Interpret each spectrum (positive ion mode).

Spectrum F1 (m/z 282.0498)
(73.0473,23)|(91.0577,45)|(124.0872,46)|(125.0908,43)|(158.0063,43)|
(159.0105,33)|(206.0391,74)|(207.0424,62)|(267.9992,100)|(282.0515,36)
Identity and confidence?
Small ions: 124.0872 C6H10N3+. Elutes at 1.6 min.

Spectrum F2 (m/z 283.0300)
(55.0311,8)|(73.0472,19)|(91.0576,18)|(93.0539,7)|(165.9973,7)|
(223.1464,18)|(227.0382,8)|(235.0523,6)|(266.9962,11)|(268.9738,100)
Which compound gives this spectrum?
Reads as inorganic or metal-containing ion. Confidence 0.80. Elutes at 1.6 min.

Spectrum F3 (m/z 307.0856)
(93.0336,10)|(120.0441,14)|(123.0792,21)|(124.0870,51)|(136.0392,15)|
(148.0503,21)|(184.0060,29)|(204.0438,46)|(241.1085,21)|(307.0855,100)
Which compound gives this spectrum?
[M+H]+ of C13H14N4O3S; a weak lead is Cc1cc(C)nc(NS(=O)(=O)c2ccc(NC=O)cc2)n1 or something close to it. Confidence 0.53. Elutes at 1.6 min.
Annotated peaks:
- 307.0855 C13H15N4O3S+ (precursor)
- 241.1085 C13H13N4O+ loss of H2O2S
- 204.0438 C6H10N3O3S+
- 184.0060 C7H6NO3S+
- 148.0503 C7H6N3O+
- 136.0392 C7H6NO2+
- 124.0870 C6H10N3+
- 123.0792 C6H9N3+•
- 120.0441 C7H6NO+
- 93.0336 C6H5O+
Possible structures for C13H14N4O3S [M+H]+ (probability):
- Cc1cc(C)nc(NS(=O)(=O)c2ccc(NC=O)cc2)n1, p=42%
- not listed, p=58%

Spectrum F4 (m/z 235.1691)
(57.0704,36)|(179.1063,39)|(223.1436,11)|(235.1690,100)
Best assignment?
[M+H]+ of C15H22O2; a weak lead is 3,5-Ditert-butyl-4-hydroxybenzaldehyde, CC(C)(C)c1cc(C=O)cc(C(C)(C)C)c1O or something close to it. Confidence 0.52. Elutes at 1.7 min.
Annotated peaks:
- 235.1690 C15H23O2+ (precursor)
- 179.1063 C11H15O2+ loss of C4H8
- 57.0704 C4H9+
Possible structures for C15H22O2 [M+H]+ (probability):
- 3,5-Ditert-butyl-4-hydroxybenzaldehyde, CC(C)(C)c1cc(C=O)cc(C(C)(C)C)c1O, p=48%
- 3,5-Di-tert-butylsalicylaldehyde, CC(C)(C)c1cc(C=O)c(O)c(C(C)(C)C)c1, p=15%
- not listed, p=37%

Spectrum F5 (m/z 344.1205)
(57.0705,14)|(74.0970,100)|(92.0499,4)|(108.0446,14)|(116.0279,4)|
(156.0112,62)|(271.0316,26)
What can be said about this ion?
Small ions: 108.0446 C6H6NO+, 74.0970 C4H12N+. Elutes at 1.8 min.

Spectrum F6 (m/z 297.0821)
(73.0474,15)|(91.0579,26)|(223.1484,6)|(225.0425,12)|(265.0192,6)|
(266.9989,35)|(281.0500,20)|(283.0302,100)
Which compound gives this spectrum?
Reads as iron adduct ion (FeC10H25O4S+). Confidence 0.68. Elutes at 1.8 min.

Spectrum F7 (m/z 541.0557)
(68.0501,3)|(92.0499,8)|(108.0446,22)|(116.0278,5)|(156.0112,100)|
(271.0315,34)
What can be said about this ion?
Small ions: 108.0446 C6H6NO+, 92.0499 C6H6N+. Elutes at 1.8 min.

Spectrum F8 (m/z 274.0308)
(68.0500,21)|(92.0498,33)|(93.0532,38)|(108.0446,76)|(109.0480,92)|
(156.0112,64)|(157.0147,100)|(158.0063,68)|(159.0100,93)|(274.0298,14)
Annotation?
Small ions: 108.0446 C6H6NO+, 92.0498 C6H6N+, 68.0500 C4H6N+. Elutes at 1.8 min.

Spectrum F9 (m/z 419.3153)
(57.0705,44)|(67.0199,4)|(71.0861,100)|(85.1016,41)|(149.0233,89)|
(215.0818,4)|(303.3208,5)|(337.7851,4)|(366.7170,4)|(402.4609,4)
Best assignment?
C26H43O4+; most likely C26H42O4 as [M+H]+. No structure assigned. Likely class: Benzene and substituted derivatives. Confidence 0.97. Elutes at 2.1 min.
Annotated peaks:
- 149.0233 C8H5O3+
- 85.1016 C6H13+
- 71.0861 C5H11+
- 57.0705 C4H9+
Possible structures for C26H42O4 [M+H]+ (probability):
- Diisononyl phthalate, CC(C)CCCCCCOC(=O)c1ccccc1C(=O)OCCCCCCC(C)C, p=30%
- Bis(3,5,5-trimethylhexyl) phthalate, CC(CCOC(=O)c1ccccc1C(=O)OCCC(C)CC(C)(C)C)CC(C)(C)C, p=5%
- bis(2,4-dimethylheptyl) benzene-1,2-dicarboxylate, CCCC(C)CC(C)COC(=O)c1ccccc1C(=O)OCC(C)CC(C)CCC, p=3%
- not listed, p=62%

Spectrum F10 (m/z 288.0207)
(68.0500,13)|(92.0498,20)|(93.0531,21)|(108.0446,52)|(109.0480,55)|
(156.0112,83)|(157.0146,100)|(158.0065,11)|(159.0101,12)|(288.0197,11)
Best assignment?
Ion formula C10H11ClN3O3S+; adduct and structure open. Confidence 0.94. Elutes at 2.1 min.
Annotated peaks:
- 288.0197 C10H11ClN3O3S+ (precursor)
- 159.0101 C4H5N3O2S+•
- 156.0112 C6H6NO2S+
- 108.0446 C6H6NO+
- 92.0498 C6H6N+
- 68.0500 C4H6N+

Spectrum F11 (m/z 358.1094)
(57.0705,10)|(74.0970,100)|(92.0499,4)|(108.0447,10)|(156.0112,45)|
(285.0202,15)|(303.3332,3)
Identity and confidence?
Small ions: 108.0447 C6H6NO+, 74.0970 C4H12N+. Elutes at 2.1 min.

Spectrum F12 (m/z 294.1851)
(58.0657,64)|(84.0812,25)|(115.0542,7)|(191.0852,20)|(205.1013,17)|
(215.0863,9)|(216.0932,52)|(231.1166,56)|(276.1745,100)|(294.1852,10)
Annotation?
[M+H]+ of C20H23NO; a weak lead is E-10-Hydroxyamitriptyline, CN(C)CCC=C1c2ccccc2CC(O)c2ccccc21 or something close to it. Likely class: Dibenzocycloheptenes. Confidence 0.51. Elutes at 2.2 min.
Annotated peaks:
- 294.1852 C20H24NO+ (precursor)
- 276.1745 C20H22N+ loss of H2O
- 231.1166 C18H15+ loss of C2H9NO
- 216.0932 C17H12+•
- 205.1013 C16H13+ loss of C4H11NO
- 191.0852 C15H11+
- 115.0542 C9H7+
- 84.0812 C5H10N+
- 58.0657 C3H8N+
Possible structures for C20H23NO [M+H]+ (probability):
- E-10-Hydroxyamitriptyline, CN(C)CCC=C1c2ccccc2CC(O)c2ccccc21, p=42%
- CN(C)CCCC1(O)c2ccccc2C=Cc2ccccc21, p=5%
- not listed, p=53%

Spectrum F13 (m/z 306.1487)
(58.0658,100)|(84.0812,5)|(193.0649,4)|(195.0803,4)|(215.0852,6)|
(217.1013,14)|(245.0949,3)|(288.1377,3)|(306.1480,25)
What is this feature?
Ion formula probably C20H20NO2+. Confidence 0.57. Elutes at 2.4 min.
Annotated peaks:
- 306.1480 C20H20NO2+ (precursor)
- 217.1013 C17H13+ loss of C3H7NO2
- 215.0852 C17H11+ loss of C3H9NO2
- 195.0803 C14H11O+
- 193.0649 C14H9O+
- 84.0812 C5H10N+
- 58.0658 C3H8N+

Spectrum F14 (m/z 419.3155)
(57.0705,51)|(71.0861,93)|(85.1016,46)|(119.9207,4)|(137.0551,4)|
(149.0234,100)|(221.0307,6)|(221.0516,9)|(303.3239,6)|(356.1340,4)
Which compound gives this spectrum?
C26H43O4+; most likely C26H42O4 as [M+H]+. No structure assigned. Likely class: Benzene and substituted derivatives. Confidence 0.97. Elutes at 2.4 min.
Annotated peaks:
- 149.0234 C8H5O3+
- 85.1016 C6H13+
- 71.0861 C5H11+
- 57.0705 C4H9+
Possible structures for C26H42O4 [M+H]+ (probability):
- Diisononyl phthalate, CC(C)CCCCCCOC(=O)c1ccccc1C(=O)OCCCCCCC(C)C, p=30%
- Bis(3,5,5-trimethylhexyl) phthalate, CC(CCOC(=O)c1ccccc1C(=O)OCCC(C)CC(C)(C)C)CC(C)(C)C, p=5%
- bis(2,4-dimethylheptyl) benzene-1,2-dicarboxylate, CCCC(C)CC(C)COC(=O)c1ccccc1C(=O)OCC(C)CC(C)CCC, p=3%
- not listed, p=62%

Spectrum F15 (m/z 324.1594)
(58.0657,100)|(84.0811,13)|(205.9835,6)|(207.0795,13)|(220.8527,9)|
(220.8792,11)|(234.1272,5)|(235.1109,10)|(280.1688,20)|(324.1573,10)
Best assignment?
C20H22NO3+; most likely C20H21NO3 as [M+H]+. No structure assigned. Confidence 0.74. Elutes at 2.5 min.
Annotated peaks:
- 324.1573 C20H22NO3+ (precursor)
- 280.1688 C19H22NO+ loss of CO2
- 234.1272 C17H16N+ loss of C3H6O3
- 84.0811 C5H10N+
- 58.0657 C3H8N+
Possible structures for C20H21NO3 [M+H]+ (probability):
- CN(C)CCC=C1c2ccccc2COc2ccc(C(=O)O)cc21, p=22%
- not listed, p=78%

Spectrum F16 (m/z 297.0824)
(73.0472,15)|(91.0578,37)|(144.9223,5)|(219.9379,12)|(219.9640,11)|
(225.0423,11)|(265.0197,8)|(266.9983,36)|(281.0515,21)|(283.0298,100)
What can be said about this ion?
Reads as iron adduct ion (FeC10H25O4S+). Confidence 0.68. Elutes at 2.6 min.

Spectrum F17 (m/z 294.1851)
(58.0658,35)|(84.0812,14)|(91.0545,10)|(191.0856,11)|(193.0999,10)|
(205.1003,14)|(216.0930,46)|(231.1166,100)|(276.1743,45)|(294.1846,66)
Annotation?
Likely E-10-Hydroxyamitriptyline, CN(C)CCC=C1c2ccccc2CC(O)c2ccccc21 (C20H23NO, [M+H]+). Likely class: Dibenzocycloheptenes. Confidence 0.72. Elutes at 2.6 min.
Annotated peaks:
- 294.1846 C20H24NO+ (precursor)
- 276.1743 C20H22N+ loss of H2O
- 231.1166 C18H15+ loss of C2H9NO
- 216.0930 C17H12+•
- 205.1003 C16H13+ loss of C4H11NO
- 191.0856 C15H11+
- 91.0545 C7H7+ benzyl/tropylium
- 84.0812 C5H10N+
- 58.0658 C3H8N+ dimethyliminium
Possible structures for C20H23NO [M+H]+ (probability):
- E-10-Hydroxyamitriptyline, CN(C)CCC=C1c2ccccc2CC(O)c2ccccc21, p=72%
- CN(C)CCCC1(O)C=c2ccccc2=Cc2ccccc21, p=4%
- CN(C)CCCC1(O)c2ccccc2C=Cc2ccccc21, p=4%
- not listed, p=20%

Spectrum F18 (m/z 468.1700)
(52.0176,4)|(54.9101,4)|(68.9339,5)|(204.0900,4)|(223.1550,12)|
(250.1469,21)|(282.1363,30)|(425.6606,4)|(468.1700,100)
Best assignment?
Unknown. Elutes at 2.7 min.

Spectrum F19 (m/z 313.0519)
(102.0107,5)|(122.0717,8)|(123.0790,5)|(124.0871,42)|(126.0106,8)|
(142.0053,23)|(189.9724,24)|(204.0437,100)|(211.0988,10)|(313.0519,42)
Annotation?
Ion formula C12H14ClN4O2S+; adduct and structure open. Elutes at 2.7 min.

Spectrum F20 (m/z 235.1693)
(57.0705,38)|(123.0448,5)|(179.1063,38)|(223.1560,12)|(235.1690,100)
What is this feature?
Likely 3,5-Ditert-butyl-4-hydroxybenzaldehyde, CC(C)(C)c1cc(C=O)cc(C(C)(C)C)c1O (C15H22O2, [M+H]+). Confidence 0.88. Elutes at 2.8 min.
Annotated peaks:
- 235.1690 C15H23O2+ (precursor)
- 179.1063 C11H15O2+ loss of C4H8
- 123.0448 C7H7O2+
- 57.0705 C4H9+
Possible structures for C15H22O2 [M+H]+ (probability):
- 3,5-Ditert-butyl-4-hydroxybenzaldehyde, CC(C)(C)c1cc(C=O)cc(C(C)(C)C)c1O, p=88%
- 3,5-Di-tert-butylsalicylaldehyde, CC(C)(C)c1cc(C=O)c(O)c(C(C)(C)C)c1, p=6%
- not listed, p=6%

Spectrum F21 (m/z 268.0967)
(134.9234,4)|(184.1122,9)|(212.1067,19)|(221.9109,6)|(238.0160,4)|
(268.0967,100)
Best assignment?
Ion formula C16H14NO3+; adduct and structure open. Confidence 1.00. Elutes at 2.8 min.
Annotated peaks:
- 268.0967 C16H14NO3+ (precursor)
- 212.1067 C14H14NO+ loss of C2O2
- 184.1122 C13H14N+ loss of C3O3
Possible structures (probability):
- Coumarin 343, O=C(O)c1cc2cc3c4c(c2oc1=O)CCCN4CCC3 as [M+H-H2O]+, p=30%
- 1-(4-methoxyphenyl)-4-phenylazetidine-2,3-dione, COc1ccc(N2C(=O)C(=O)C2c2ccccc2)cc1 as [M+H]+, p=3%
- not listed, p=67%

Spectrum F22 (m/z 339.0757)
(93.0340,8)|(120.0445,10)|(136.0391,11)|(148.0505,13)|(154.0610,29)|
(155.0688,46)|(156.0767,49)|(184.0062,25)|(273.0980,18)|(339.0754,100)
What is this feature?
[M+H]+ of C13H14N4O5S; a weak lead is COc1cc(NS(=O)(=O)c2ccc(NC=O)cc2)nc(OC)n1 or something close to it. Likely class: Benzene and substituted derivatives. Confidence 0.52. Elutes at 2.9 min.
Annotated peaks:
- 339.0754 C13H15N4O5S+ (precursor)
- 273.0980 C13H13N4O3+ loss of H2O2S
- 184.0062 C7H6NO3S+
- 156.0767 C6H10N3O2+
- 155.0688 C6H9N3O2+•
- 154.0610 C6H8N3O2+
- 148.0505 C7H6N3O+
- 136.0391 C7H6NO2+
- 120.0445 C7H6NO+
- 93.0340 C6H5O+
Possible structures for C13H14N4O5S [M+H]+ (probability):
- COc1cc(NS(=O)(=O)c2ccc(NC=O)cc2)nc(OC)n1, p=31%
- COc1cc(OC)nc(NS(=O)(=O)c2ccc(NC=O)cc2)n1 (in silico), p=6%
- not listed, p=63%

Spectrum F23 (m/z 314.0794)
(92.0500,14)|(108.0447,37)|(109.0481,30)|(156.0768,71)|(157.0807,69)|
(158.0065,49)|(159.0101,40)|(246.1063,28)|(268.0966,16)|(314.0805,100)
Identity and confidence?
Small ions: 156.0768 C6H10N3O2+, 108.0447 C6H6NO+, 92.0500 C6H6N+. Elutes at 3.0 min.

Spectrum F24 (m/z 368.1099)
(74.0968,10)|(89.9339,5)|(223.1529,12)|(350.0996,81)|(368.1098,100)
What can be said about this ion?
Ion formula probably C18H19NNaO6+. Confidence 0.62. Elutes at 3.0 min.
Annotated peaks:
- 368.1098 C18H19NNaO6+ (precursor)
- 350.0996 C18H17NNaO5+ loss of H2O
- 74.0968 C4H12N+

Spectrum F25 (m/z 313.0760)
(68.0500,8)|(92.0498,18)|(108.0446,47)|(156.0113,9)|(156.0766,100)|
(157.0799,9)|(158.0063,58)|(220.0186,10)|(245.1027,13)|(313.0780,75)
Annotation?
Ranked ion formulas (unconfirmed): C9H14N4NaO7+ (66% of fragment height); C12H14FN4O3S+ (90% of fragment height). Small ions: 156.0766 C6H10N3O2+, 108.0446 C6H6NO+, 92.0498 C6H6N+, 68.0500 C4H6N+. Elutes at 3.1 min.

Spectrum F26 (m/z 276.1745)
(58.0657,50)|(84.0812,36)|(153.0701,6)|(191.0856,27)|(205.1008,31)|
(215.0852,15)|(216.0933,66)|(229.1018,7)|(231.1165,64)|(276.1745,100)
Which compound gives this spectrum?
Likely cyclobenzaprine, CN(C)CCC=C1c2ccccc2C=Cc2ccccc21 or a close isomer (C20H21N, [M+H]+). Likely class: Dibenzocycloheptenes. Confidence 0.80. Elutes at 3.2 min.
Annotated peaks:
- 276.1745 C20H22N+ (precursor)
- 231.1165 C18H15+ loss of C2H7N
- 216.0933 C17H12+•
- 205.1008 C16H13+ loss of C4H9N
- 191.0856 C15H11+ loss of C5H11N
- 153.0701 C12H9+
- 84.0812 C5H10N+
- 58.0657 C3H8N+
Possible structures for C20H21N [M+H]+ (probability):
- cyclobenzaprine, CN(C)CCC=C1c2ccccc2C=Cc2ccccc21, p=38%
- not listed, p=62%

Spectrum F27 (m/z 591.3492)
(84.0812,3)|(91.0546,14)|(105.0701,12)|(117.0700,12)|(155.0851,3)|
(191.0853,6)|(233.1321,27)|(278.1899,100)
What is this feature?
Ranked ion formulas (unconfirmed): C28H51N2O11+ (95% of fragment height). Small ions: 117.0700 C9H9+, 105.0701 C8H9+, 91.0546 C7H7+. Elutes at 3.2 min.

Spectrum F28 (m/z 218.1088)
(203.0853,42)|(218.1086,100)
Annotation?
Ranked ion formulas (unconfirmed): C12H13FN3+ (63% of fragment height). The first would be C12H12FN3 as [M+H]+. Elutes at 3.2 min.

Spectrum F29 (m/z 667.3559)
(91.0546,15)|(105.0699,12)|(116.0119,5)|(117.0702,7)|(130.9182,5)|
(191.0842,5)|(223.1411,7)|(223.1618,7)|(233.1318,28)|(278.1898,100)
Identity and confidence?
Small ions: 117.0702 C9H9+, 105.0699 C8H9+, 91.0546 C7H7+. Elutes at 3.2 min.

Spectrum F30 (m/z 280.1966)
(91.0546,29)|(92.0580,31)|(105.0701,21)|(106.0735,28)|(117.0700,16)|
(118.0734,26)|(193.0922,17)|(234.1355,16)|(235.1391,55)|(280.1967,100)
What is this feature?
Neutral losses: C2H7N to 235.1391. Elutes at 3.3 min.

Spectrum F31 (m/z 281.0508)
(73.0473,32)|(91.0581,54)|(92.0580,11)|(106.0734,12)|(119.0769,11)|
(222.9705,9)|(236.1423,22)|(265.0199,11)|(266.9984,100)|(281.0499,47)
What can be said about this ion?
Reads as siloxane background ion. Confidence 0.95. Elutes at 3.3 min.

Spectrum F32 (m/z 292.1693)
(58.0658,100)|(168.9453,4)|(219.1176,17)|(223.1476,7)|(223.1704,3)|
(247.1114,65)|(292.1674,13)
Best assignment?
[M+H]+ of C20H21NO; best candidate, uncertain: Cotriptyline, CN(C)CC(=O)C=C1c2ccccc2CCc2ccccc21. Likely class: Dibenzocycloheptenes. Confidence 0.52. Elutes at 3.3 min.
Annotated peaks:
- 292.1674 C20H22NO+ (precursor)
- 247.1114 C18H15O+ loss of C2H7N
- 223.1476 C17H19+ loss of C3H3NO
- 219.1176 C17H15+ loss of C3H7NO
- 58.0658 C3H8N+
Possible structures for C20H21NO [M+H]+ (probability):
- Cotriptyline, CN(C)CC(=O)C=C1c2ccccc2CCc2ccccc21, p=52%
- 2-(2,5-diphenylfuran-3-yl)-N,N-dimethylethanamine, CN(C)CCc1cc(-c2ccccc2)oc1-c1ccccc1, p=24%
- not listed, p=24%

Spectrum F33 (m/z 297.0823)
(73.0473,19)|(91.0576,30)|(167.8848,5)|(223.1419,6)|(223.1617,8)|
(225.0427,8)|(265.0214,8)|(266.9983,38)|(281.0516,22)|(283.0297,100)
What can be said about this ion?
Reads as iron adduct ion (FeC10H25O4S+). Confidence 0.68. Elutes at 3.4 min.

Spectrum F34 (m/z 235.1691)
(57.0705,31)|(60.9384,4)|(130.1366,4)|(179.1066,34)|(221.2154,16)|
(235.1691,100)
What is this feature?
[M+H]+ of C15H22O2; a weak lead is 3,5-Ditert-butyl-4-hydroxybenzaldehyde, CC(C)(C)c1cc(C=O)cc(C(C)(C)C)c1O or something close to it. Confidence 0.52. Elutes at 3.4 min.
Annotated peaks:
- 235.1691 C15H23O2+ (precursor)
- 179.1066 C11H15O2+ loss of C4H8
- 57.0705 C4H9+
Possible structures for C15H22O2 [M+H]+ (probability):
- 3,5-Ditert-butyl-4-hydroxybenzaldehyde, CC(C)(C)c1cc(C=O)cc(C(C)(C)C)c1O, p=48%
- 3,5-Di-tert-butylsalicylaldehyde, CC(C)(C)c1cc(C=O)c(O)c(C(C)(C)C)c1, p=10%
- not listed, p=42%

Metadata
Mass spectrometer: Q Exactive HF
Run type: pooled QC
Dataset: Pseudomonas donghuensis - fungistatic metabolite - Kinetic profile
Tags: Natural compounds, rhizobacteria, Membrane protein
